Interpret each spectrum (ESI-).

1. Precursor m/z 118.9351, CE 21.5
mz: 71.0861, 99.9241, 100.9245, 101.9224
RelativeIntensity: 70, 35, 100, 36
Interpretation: Reads as inorganic or metal-containing ion. The spectrum may be mixed. Elutes at 105 s.

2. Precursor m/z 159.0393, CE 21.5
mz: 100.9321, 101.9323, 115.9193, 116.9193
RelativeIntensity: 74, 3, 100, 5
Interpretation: Reads as inorganic or metal-containing ion. The spectrum may be mixed. Elutes at 105 s.

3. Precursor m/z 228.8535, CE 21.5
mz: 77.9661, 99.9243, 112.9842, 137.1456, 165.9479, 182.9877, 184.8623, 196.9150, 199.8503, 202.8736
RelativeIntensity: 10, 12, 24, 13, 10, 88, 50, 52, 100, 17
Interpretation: Reads as inorganic or metal-containing ion. The spectrum may be mixed. Elutes at 106 s.

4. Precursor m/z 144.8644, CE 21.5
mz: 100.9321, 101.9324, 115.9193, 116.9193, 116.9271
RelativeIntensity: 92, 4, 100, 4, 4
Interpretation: Reads as inorganic or metal-containing ion. The spectrum may be mixed. Elutes at 106 s.

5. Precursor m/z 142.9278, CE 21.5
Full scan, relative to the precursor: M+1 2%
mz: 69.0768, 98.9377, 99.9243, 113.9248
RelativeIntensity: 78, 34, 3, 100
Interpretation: Reads as inorganic or metal-containing ion. Elutes at 106 s.

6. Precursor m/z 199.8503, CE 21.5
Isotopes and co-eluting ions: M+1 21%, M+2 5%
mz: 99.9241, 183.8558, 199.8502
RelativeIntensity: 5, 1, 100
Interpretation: Reads as inorganic or metal-containing ion. This scan alone may not settle the call. Elutes at 107 s.

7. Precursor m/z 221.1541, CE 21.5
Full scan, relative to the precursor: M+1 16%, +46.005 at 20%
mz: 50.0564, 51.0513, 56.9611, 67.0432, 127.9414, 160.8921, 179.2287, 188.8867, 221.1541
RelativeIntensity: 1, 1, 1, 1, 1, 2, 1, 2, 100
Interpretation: Best ion formula, uncertain: C14H21O2-. This scan alone may not settle the call. Elutes at 107 s.

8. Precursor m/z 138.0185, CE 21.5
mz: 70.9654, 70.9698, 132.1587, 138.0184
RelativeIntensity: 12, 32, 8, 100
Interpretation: Reads as inorganic or metal-containing ion. This scan alone may not settle the call. Elutes at 108 s.

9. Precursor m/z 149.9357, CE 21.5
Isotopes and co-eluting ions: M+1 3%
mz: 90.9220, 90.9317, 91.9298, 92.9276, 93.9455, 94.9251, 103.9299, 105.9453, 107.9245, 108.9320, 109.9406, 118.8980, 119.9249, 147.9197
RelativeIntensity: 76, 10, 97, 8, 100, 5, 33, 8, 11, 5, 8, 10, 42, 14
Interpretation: Reads as inorganic or metal-containing ion. Elutes at 109 s.

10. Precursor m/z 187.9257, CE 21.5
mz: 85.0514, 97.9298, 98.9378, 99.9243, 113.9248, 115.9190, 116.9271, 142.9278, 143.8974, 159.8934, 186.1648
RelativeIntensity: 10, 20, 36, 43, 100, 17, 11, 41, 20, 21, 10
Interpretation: Reads as inorganic or metal-containing ion. Elutes at 109 s.

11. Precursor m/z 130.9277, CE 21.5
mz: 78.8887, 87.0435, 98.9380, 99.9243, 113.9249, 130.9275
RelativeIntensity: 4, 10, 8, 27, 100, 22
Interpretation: Reads as inorganic or metal-containing ion. Elutes at 110 s.

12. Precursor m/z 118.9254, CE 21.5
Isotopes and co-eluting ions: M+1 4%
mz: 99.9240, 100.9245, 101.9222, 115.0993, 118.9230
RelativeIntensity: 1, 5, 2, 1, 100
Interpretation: Reads as inorganic or metal-containing ion. Elutes at 110 s.

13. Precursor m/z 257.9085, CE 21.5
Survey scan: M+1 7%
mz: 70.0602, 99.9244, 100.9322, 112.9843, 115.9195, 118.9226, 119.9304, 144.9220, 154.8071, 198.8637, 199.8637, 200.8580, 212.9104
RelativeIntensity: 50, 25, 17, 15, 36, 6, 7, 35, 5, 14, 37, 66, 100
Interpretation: Reads as inorganic or metal-containing ion. Elutes at 112 s.

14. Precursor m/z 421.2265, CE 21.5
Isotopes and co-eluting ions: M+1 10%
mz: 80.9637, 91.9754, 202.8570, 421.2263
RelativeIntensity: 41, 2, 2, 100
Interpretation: Best ion formula, uncertain: C20H37O7S-. Elutes at 114 s.

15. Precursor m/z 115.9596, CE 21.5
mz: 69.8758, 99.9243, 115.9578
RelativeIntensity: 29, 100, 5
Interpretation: Reads as inorganic or metal-containing ion. This scan alone may not settle the call. The spectrum may be mixed. Elutes at 114 s.

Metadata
Source: Solanum lycopersicum
Acquired on: Thermo Q Exactive Plus Orbitrap
Treatment: control (no waterlogging)
Extract: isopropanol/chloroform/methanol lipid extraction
Material: roots
Strain: Moneymaker
Method: C30 reversed phase, negative mode
Sample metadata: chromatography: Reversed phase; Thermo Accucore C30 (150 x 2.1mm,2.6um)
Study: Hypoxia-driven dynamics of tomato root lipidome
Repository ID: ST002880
